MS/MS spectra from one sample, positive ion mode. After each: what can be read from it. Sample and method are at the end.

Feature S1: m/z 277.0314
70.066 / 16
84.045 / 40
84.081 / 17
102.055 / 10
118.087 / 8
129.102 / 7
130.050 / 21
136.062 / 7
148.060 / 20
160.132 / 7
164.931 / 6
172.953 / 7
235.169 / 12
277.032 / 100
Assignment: Reads as inorganic or metal-containing ion. This scan alone may not settle the call. (p = 0.78). It comes off at 27 s.

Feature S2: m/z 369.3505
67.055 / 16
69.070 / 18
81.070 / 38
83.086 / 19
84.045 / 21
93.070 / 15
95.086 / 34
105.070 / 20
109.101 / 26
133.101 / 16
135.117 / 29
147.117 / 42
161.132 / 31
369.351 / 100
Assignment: By mass alone: 161.132 C12H17+, 147.117 C11H15+, 135.117 C10H15+, 133.101 C10H13+, 109.101 C8H13+, 105.070 C8H9+, 95.086 C7H11+, 93.070 C7H9+, 84.045 C4H6NO+, 83.086 C6H11+, 81.070 C6H9+, 69.070 C5H9+, 67.055 C5H7+. Possible markers: 84.045 (glutamate or glutamine fragment). It comes off at 29 s.

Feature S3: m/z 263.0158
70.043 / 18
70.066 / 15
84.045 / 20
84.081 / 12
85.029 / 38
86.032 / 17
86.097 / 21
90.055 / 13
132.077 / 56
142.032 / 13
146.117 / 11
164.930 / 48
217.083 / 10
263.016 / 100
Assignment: Reads as inorganic or metal-containing ion. This scan alone may not settle the call. (p = 0.78). It comes off at 27 s.

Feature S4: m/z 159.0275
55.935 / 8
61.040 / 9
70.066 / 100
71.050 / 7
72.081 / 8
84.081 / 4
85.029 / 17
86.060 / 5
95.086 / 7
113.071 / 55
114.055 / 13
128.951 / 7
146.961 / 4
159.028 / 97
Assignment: Losses from the precursor: C2H2O3 to 85.029. By mass alone: 85.029 C4H5O2+, 71.050 C4H7O+. It comes off at 28 s.

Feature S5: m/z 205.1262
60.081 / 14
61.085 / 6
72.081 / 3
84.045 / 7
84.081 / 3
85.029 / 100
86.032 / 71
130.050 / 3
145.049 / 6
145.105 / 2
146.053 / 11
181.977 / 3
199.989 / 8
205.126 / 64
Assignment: Composition C9H18NO4+; not identified further. What was isolated is the M+1 isotope of that ion. (p = 0.98). It comes off at 30 s.

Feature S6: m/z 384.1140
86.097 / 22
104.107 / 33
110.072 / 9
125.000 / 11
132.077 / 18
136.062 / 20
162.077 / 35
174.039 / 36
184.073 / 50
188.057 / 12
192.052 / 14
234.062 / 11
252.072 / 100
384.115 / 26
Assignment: Losses from the precursor: C5H8O4 to 252.072. Candidate ion formulas, none certain: C14H18N5O8+ 0.85. The first would be C14H17N5O8 as [M+H]+. Under C14H18N5O8+: fragments: 136.062 C5H6N5+, 132.077 C4H10N3O2+, 110.072 C5H8N3+, 86.097 C5H12N+. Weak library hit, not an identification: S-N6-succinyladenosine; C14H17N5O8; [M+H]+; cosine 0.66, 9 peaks. It comes off at 31 s.

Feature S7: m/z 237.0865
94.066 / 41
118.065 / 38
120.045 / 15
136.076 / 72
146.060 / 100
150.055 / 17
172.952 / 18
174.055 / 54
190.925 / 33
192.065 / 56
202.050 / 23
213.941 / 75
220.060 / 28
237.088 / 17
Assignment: Likely Formylkynurenine, NC(CC(=O)c1ccccc1NC=O)C(=O)O (C11H12N2O4, [M+H]+). Class: Organooxygen compounds. (p = 0.84). It comes off at 31 s.
Candidates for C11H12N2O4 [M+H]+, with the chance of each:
  Formylkynurenine, NC(CC(=O)c1ccccc1NC=O)C(=O)O 0.84
  4-(2-aminophenyl)-2-formamido-4-oxobutanoic acid, Nc1ccccc1C(=O)CC(NC=O)C(=O)O 0.09
  none of these 0.07
Peak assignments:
  94.066 = C6H8N+
  118.065 = C8H8N+
  120.045 = C7H6NO+
  136.076 = C8H10NO+
  146.060 = C9H8NO+ loss of C2H5NO3
  150.055 = C8H8NO2+ loss of C3H5NO2
  174.055 = C10H8NO2+ loss of CH5NO2
  192.065 = C10H10NO3+ loss of CH3NO
  202.050 = C11H8NO3+ loss of H2O + NH3
  220.060 = C11H10NO4+ loss of NH3
  237.088 = C11H13N2O4+ (precursor)

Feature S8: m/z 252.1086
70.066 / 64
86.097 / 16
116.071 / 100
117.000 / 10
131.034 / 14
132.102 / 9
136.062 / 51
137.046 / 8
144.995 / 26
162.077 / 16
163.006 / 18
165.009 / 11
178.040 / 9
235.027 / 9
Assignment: Ion formula probably C10H14N5O3+. This spectrum alone may not be enough to confirm it. (p = 0.70). It comes off at 28 s.
Candidates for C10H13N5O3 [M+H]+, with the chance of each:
  Deoxyadenosine, Nc1ncnc2c1ncn2C1CC(O)C(CO)O1 0.14
  5'-deoxyadenosine, CC1OC(n2cnc3c(N)ncnc32)C(O)C1O 0.07
  cordycepin, Nc1ncnc2c1ncn2C1OC(CO)CC1O 0.06
  none of these 0.73
Peak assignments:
  70.066 = C4H8N+
  116.071 = C5H10NO2+
  136.062 = C5H6N5+
  137.046 = C5H5N4O+
  162.077 = C7H8N5+ loss of C3H6O3

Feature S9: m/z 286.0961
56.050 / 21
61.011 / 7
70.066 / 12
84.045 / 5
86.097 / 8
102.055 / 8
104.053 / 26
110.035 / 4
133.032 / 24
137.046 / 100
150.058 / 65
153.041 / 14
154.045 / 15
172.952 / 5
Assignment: By mass alone: 102.055 C4H8NO2+, 86.097 C5H12N+, 70.066 C4H8N+, 56.050 C3H6N+. It comes off at 25 s.

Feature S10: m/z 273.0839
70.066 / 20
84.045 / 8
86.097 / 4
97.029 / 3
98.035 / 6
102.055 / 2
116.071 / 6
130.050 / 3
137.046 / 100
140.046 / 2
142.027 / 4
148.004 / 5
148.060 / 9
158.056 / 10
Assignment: Ion formula probably C12H14N2NaO4+. This ion alone may not settle the call. (p = 0.71). It comes off at 28 s.
Peak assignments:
  70.066 = C4H8N+
  84.045 = C4H6NO+
  116.071 = C5H10NO2+
  148.060 = C5H10NO4+

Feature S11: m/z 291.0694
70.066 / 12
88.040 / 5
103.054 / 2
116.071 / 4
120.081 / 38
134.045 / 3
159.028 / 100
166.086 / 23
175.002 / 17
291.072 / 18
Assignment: Likely Inosine, O=c1nc[nH]c2c1ncn2C1OC(CO)C(O)C1O (C10H12N4O5, [M+Na]+). (p = 0.82). It comes off at 26 s.
Candidates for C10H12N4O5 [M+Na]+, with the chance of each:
  Inosine, O=c1nc[nH]c2c1ncn2C1OC(CO)C(O)C1O 0.82
  none of these 0.18
Peak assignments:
  70.066 = C4H8N+
  88.040 = C3H6NO2+
  120.081 = C8H10N+
  159.028 = C5H4N4NaO+
  166.086 = C9H12NO2+
  175.002 = C7H4NaO4+
  291.072 = C10H12N4NaO5+ (precursor)

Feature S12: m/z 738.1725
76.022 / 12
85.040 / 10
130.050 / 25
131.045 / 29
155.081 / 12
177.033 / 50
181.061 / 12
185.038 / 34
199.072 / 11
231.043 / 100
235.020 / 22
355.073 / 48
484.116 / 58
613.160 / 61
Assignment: By mass alone: 130.050 C5H8NO3+, 85.040 C3H5N2O+. It comes off at 28 s.

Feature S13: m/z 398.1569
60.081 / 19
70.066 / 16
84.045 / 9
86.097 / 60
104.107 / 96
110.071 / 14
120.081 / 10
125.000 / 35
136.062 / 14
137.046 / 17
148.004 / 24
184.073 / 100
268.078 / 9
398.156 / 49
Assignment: By mass alone: 120.081 C8H10N+, 110.071 C5H8N3+, 104.107 C5H14NO+, 86.097 C5H12N+, 84.045 C4H6NO+, 70.066 C4H8N+, 60.081 C3H10N+. Possible markers: 104.107 (choline), 70.066 (proline immonium). It comes off at 32 s.

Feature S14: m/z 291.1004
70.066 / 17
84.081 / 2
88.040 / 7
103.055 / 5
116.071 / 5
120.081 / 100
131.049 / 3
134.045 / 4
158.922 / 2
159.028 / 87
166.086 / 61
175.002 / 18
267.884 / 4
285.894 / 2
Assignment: By mass alone: 120.081 C8H10N+, 116.071 C5H10NO2+, 88.040 C3H6NO2+, 70.066 C4H8N+. Possible markers: 120.081 (phenylalanine immonium), 70.066 (proline immonium). It comes off at 29 s.

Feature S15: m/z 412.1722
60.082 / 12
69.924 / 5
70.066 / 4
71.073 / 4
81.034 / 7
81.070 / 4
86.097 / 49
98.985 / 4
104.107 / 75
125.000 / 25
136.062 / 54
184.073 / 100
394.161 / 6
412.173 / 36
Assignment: A weak lead: LPC 8:2;O2, C16H30NO9P, [M+H]+. (p = 0.60). It comes off at 28 s.
Peak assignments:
  60.082 = C3H10N+
  70.066 = C4H8N+
  81.034 = C5H5O+
  86.097 = C5H12N+
  98.985 = H4O4P+
  104.107 = C5H14NO+
  125.000 = C2H6O4P+
  184.073 = C5H15NO4P+
  412.173 = C16H31NO9P+ (precursor)

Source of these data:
Species: Golden Syrian hamster
Mass spectrometer: Q Exactive Plus
Sample: treatment: no antibiotics; material: spleen; method: C8 column, positive mode, Q Exactive Plus; health: infected with Leishmania donovani
Project: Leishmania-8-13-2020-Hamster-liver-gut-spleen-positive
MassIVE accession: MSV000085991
